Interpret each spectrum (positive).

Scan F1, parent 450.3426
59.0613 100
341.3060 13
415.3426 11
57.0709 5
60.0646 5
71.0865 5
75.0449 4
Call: By mass alone: 59.0613 C2H7N2+, 57.0709 C4H9+. RT 364 s.

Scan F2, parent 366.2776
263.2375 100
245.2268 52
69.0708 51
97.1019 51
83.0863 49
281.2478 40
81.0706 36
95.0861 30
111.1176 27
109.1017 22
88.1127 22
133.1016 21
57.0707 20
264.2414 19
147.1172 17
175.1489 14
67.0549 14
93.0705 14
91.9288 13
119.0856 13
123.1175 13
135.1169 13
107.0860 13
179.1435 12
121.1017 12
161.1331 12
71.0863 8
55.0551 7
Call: Ion formula C19H41ClNO3+; adduct and structure open. This ion alone may not settle the call. Estimated probability 0.91. RT 315 s.
Peaks:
179.1435 C12H19O+
175.1489 C13H19+
161.1331 C12H17+
147.1172 C11H15+
135.1169 C10H15+
133.1016 C10H13+
123.1175 C9H15+
121.1017 C9H13+
119.0856 C9H11+
111.1176 C8H15+
109.1017 C8H13+
107.0860 C8H11+
97.1019 C7H13+
95.0861 C7H11+
93.0705 C7H9+
83.0863 C6H11+
81.0706 C6H9+
71.0863 C5H11+
69.0708 C5H9+
67.0549 C5H7+
57.0707 C4H9+
55.0551 C4H7+

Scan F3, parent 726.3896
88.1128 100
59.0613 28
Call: By mass alone: 88.1128 C5H14N+, 59.0613 C2H7N2+. RT 200 s.

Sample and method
Organism or sample type: Homo sapiens
Acquired on: Q-Exactive
Preparation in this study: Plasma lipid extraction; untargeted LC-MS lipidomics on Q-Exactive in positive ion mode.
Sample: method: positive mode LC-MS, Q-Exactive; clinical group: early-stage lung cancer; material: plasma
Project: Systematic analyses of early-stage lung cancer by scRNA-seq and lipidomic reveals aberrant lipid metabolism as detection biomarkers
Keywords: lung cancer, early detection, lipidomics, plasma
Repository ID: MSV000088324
